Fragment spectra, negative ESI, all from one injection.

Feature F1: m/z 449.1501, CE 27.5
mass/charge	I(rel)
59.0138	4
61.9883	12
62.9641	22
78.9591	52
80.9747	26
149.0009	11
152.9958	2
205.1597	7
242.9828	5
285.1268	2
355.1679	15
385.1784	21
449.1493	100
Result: Best ion formula, uncertain: C19H31O8P2-.
Fragment ions: 59.0138 = C2H3O2-; 78.9591 = O3P-; 80.9747 = H2O3P-; 149.0009 = C4H6O4P-; 152.9958 = C3H6O5P-; 205.1597 = C14H21O-; 242.9828 = C5H9O7P2-; 285.1268 = C14H22O4P- loss of C5H9O4P; 355.1679 = C18H28O5P- loss of CH3O3P; 449.1493 = precursor

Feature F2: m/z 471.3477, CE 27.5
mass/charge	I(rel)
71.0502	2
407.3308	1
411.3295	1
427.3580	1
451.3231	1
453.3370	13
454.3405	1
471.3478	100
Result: Composition C30H47O4-; not identified further.

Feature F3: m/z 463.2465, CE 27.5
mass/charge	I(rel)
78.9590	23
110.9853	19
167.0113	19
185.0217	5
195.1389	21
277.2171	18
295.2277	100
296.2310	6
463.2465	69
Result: Likely formula C22H41O8P ([M-H]-, ion C22H40O8P-).

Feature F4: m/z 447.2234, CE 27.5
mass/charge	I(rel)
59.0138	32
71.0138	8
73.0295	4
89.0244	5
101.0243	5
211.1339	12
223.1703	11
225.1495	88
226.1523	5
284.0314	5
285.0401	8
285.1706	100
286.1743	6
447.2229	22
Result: Likely formula C21H36O10 ([M-H]-, ion C21H35O10-).
Fragment ions: 59.0138 = C2H3O2-; 71.0138 = C3H3O2-; 73.0295 = C3H5O2-; 89.0244 = C3H5O3-; 101.0243 = C4H5O3-; 211.1339 = C12H19O3-; 223.1703 = C14H23O2-; 225.1495 = C13H21O3-; 447.2229 = precursor

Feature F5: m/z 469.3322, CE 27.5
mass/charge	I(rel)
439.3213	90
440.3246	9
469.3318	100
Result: Composition C30H45O4-; not identified further.

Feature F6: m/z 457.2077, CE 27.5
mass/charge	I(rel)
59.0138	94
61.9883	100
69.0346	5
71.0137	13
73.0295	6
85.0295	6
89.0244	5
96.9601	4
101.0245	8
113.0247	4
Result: Composition C22H33O10-; not identified further.
Fragment ions: 59.0138 = C2H3O2-; 69.0346 = C4H5O-; 71.0137 = C3H3O2-; 73.0295 = C3H5O2-; 85.0295 = C4H5O2-; 89.0244 = C3H5O3-; 101.0245 = C4H5O3-; 113.0247 = C5H5O3-

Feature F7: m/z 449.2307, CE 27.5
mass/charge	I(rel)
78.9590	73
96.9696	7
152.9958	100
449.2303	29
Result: A weak lead: LPA 18:2;O, C21H39O8P, [M-H]-.
Fragment ions: 78.9590 = O3P-; 96.9696 = H2O4P-; 152.9958 = C3H6O5P-; 449.2303 = precursor

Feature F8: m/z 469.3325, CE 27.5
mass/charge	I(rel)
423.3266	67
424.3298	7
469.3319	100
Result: Composition C30H45O4-; not identified further.

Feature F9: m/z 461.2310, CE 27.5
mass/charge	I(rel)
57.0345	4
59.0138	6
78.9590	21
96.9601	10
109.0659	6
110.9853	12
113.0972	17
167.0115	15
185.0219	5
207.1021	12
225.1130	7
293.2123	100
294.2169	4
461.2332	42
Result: Likely formula C22H39O8P ([M-H]-, ion C22H38O8P-). Class: Glycerophospholipids.
Fragment ions: 57.0345 = C3H5O-; 59.0138 = C2H3O2-; 78.9590 = O3P-; 109.0659 = C7H9O-; 110.9853 = CH4O4P-; 113.0972 = C7H13O-; 167.0115 = C4H8O5P-; 185.0219 = C4H10O6P-; 225.1130 = C12H17O4-; 293.2123 = C18H29O3- loss of C4H9O5P; 461.2332 = precursor
Candidates for C22H39O8P [M-H]-, with the chance of each: CCC=CCC1OC1CC=CCCCCCCCC(=O)OCC(O)COP(=O)(O)OC (in silico), p=0.15; CCCCCC(=O)C=CC=CCCCCCCCC(=O)OCC(O)COP(=O)(O)OC (in silico), p=0.07; other, p=0.78

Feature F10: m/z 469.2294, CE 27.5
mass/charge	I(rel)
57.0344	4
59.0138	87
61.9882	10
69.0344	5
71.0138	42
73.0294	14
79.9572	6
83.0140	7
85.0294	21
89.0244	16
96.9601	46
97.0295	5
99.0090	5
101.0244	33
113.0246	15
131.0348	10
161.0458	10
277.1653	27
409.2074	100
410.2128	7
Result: Composition C20H37O12-; not identified further. Class: Fatty Acyls.
Fragment ions: 57.0344 = C3H5O-; 59.0138 = C2H3O2-; 69.0344 = C4H5O-; 71.0138 = C3H3O2-; 73.0294 = C3H5O2-; 83.0140 = C4H3O2-; 85.0294 = C4H5O2-; 89.0244 = C3H5O3-; 97.0295 = C5H5O2-; 99.0090 = C4H3O3-; 101.0244 = C4H5O3-; 113.0246 = C5H5O3-; 131.0348 = C5H7O4-; 161.0458 = C6H9O5-

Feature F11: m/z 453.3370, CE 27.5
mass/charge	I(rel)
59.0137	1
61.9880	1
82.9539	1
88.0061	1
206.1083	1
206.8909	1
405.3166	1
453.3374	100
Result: Best ion formula, uncertain: C30H45O3-.

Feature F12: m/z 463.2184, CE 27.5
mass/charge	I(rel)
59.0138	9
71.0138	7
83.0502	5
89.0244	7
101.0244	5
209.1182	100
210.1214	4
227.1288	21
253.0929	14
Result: Likely formula C21H36O11 ([M-H]-, ion C21H35O11-).
Fragment ions: 59.0138 = C2H3O2-; 71.0138 = C3H3O2-; 83.0502 = C5H7O-; 89.0244 = C3H5O3-; 101.0244 = C4H5O3-; 209.1182 = C12H17O3-; 227.1288 = C12H19O4-; 253.0929 = C9H17O8-

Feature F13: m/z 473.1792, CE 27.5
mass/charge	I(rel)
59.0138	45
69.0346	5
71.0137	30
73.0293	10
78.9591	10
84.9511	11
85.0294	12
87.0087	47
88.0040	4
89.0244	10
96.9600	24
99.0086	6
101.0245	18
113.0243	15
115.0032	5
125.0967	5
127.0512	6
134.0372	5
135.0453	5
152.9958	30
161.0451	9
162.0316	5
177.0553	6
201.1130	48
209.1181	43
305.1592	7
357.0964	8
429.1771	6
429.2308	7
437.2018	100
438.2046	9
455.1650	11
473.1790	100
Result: By mass alone: 127.0512 C5H7N2O2-, 113.0243 C5H5O3-, 101.0245 C4H5O3-, 99.0086 C4H3O3-, 89.0244 C3H5O3-, 87.0087 C3H3O3-, 85.0294 C4H5O2-, 73.0293 C3H5O2-, 71.0137 C3H3O2-, 59.0138 C2H3O2-. No formula scored well. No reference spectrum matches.

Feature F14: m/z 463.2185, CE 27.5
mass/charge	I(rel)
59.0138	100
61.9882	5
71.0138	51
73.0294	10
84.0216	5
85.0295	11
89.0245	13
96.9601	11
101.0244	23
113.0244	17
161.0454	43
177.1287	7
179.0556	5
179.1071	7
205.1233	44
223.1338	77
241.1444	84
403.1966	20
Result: Likely formula C19H32O9 ([M+CH3COO]-, ion C21H35O11-).
Fragment ions: 59.0138 = C2H3O2-; 71.0138 = C3H3O2-; 73.0294 = C3H5O2-; 85.0295 = C4H5O2-; 89.0245 = C3H5O3-; 101.0244 = C4H5O3-; 113.0244 = C5H5O3-; 161.0454 = C6H9O5-; 177.1287 = C12H17O-; 205.1233 = C13H17O2-; 223.1338 = C13H19O3-; 241.1444 = C13H21O4-

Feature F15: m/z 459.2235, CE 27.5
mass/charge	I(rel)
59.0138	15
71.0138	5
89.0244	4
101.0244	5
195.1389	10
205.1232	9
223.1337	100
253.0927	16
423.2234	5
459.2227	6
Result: Likely formula C22H36O10 ([M-H]-, ion C22H35O10-).
Fragment ions: 59.0138 = C2H3O2-; 71.0138 = C3H3O2-; 89.0244 = C3H5O3-; 101.0244 = C4H5O3-; 195.1389 = C12H19O2-; 205.1232 = C13H17O2-; 223.1337 = C13H19O3-; 253.0927 = C9H17O8-; 459.2227 = precursor

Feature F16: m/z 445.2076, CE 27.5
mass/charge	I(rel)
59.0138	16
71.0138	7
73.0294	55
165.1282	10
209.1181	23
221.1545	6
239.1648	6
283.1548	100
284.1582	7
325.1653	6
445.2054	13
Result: Likely formula C21H34O10 ([M-H]-, ion C21H33O10-).

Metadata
Source given for the study: Boehmeria nivea
Mass spectrometer: Q Exactive
Study: Reference metabolome of Boehmeria nivea, several tissues, redundant spectra removed
